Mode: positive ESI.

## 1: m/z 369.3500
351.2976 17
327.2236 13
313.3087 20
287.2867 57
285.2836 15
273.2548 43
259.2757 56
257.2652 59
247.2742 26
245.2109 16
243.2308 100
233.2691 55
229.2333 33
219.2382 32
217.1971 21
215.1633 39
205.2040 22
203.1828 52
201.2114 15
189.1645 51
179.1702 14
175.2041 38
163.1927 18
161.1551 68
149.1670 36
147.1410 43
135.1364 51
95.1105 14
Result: Tentative composition C27H45+. A better scan would help confirm this. Some main peaks are unassigned, so the spectrum may be mixed. Eluted at 1548 s.

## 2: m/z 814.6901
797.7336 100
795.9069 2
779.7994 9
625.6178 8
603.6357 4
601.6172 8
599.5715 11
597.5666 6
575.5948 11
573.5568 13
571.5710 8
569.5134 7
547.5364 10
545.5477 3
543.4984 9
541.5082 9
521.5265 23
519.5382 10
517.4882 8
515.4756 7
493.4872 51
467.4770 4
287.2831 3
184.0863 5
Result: Tentative composition C51H92NO6+. Eluted at 1559 s.

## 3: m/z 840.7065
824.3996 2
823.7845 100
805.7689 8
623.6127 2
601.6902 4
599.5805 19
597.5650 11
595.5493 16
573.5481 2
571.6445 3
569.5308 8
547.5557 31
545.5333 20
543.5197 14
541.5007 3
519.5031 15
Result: Tentative composition C53H94NO6+. Eluted at 1560 s.

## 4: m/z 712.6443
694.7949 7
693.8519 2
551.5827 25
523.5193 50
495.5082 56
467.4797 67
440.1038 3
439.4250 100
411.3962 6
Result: Composition C43H86NO6+; not identified further. A better scan would help confirm this. Eluted at 1562 s.

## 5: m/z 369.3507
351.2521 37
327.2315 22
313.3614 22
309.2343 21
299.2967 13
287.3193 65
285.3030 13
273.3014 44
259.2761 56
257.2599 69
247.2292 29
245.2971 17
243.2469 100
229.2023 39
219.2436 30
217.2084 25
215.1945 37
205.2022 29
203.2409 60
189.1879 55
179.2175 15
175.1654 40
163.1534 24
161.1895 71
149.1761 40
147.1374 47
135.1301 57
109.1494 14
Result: Composition C27H45+; not identified further. A better scan would help confirm this. Some main peaks are unassigned, so the spectrum may be mixed. Eluted at 1566 s.

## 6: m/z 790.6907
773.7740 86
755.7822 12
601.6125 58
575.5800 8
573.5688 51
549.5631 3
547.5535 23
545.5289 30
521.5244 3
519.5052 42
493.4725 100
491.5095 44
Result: Tentative composition C49H92NO6+. A better scan would help confirm this. Eluted at 1568 s.

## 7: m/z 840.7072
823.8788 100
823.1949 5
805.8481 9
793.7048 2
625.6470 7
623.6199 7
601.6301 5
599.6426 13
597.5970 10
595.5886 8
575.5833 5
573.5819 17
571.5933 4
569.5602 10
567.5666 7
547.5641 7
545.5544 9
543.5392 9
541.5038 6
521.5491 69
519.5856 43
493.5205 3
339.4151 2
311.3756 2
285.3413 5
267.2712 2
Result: Tentative composition C53H94NO6+. A better scan would help confirm this. Eluted at 1569 s.

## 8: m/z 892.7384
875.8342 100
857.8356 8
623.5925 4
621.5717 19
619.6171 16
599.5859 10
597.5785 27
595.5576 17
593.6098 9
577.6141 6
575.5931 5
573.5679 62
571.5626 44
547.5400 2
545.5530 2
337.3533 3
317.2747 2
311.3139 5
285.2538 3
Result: Composition C57H98NO6+; not identified further. A better scan would help confirm this. Eluted at 1577 s.

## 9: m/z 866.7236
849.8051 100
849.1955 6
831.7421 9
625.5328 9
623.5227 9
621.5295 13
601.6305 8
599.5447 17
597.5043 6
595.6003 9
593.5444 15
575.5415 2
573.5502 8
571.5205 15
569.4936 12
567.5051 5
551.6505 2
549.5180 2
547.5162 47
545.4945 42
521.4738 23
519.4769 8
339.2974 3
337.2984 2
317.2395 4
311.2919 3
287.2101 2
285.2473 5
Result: Tentative composition C55H96NO6+. A better scan would help confirm this. Eluted at 1578 s.

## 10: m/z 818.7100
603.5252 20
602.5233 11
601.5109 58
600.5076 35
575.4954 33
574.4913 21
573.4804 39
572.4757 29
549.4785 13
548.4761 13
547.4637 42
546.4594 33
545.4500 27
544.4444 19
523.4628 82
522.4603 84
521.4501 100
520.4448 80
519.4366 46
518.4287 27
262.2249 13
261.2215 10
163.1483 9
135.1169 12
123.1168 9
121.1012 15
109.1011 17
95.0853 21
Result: Tentative composition C51H94NO6+. What was isolated is the M+2 isotope of that ion. Eluted at 1580 s.

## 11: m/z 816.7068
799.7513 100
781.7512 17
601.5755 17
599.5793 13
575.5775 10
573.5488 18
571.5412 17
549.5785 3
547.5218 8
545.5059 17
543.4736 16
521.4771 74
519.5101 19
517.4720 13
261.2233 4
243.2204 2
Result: Tentative composition C51H94NO6+. Eluted at 1584 s.

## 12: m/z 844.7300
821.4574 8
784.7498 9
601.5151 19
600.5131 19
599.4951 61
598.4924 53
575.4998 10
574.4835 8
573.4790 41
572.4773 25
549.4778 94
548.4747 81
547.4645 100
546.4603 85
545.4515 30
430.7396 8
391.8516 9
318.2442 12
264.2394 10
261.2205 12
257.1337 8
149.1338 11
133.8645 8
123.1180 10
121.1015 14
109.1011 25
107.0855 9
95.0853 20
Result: Tentative composition C53H96NO6+. What was isolated is the M+2 isotope of that ion. Eluted at 1584 s.

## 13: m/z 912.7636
603.5355 2
601.5185 100 C39H69O4+
599.5065 2
339.2890 6 C21H39O3+
337.2743 4
265.2527 8 C18H33O+
263.2373 5 C18H31O+
247.2419 3
184.0733 10
163.1472 2
149.1329 4
147.1165 2
135.1169 5 C10H15+
123.1171 6 C9H15+
121.1013 8 C9H13+
109.1008 6 C8H13+
97.1007 3
95.0853 10 C7H11+
93.0696 4
Result: Tentative composition C57H102NO7+. Eluted at 1585 s.

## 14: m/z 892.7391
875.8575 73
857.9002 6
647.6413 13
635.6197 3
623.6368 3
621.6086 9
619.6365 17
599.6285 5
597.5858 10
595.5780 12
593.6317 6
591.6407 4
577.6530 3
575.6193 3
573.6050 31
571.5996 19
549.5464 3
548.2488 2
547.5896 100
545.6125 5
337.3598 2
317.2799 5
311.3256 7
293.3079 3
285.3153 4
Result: Tentative composition C57H98NO6+. A better scan would help confirm this. Eluted at 1587 s.

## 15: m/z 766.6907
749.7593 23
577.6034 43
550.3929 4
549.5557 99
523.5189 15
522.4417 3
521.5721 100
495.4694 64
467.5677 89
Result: Tentative composition C47H92NO6+. A better scan would help confirm this. Eluted at 1597 s.

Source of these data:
Acquired on: LTQ Velos ETD
Method: LC-MS/MS lipidomics positive mode
Run type: pooled QC
Study: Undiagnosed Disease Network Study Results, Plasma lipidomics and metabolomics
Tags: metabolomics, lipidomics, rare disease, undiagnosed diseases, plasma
